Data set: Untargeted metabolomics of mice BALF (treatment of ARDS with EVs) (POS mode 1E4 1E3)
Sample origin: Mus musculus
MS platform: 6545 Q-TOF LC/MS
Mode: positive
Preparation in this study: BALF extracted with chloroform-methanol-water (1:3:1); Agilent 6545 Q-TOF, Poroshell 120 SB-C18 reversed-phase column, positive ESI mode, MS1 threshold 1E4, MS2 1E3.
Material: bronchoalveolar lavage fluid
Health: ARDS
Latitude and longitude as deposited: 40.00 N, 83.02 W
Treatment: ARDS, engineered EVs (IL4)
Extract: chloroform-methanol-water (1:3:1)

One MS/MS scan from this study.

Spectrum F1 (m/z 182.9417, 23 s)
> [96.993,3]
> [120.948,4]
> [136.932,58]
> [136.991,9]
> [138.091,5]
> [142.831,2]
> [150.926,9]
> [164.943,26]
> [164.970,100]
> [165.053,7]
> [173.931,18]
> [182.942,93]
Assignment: Reads as inorganic or metal-containing ion.
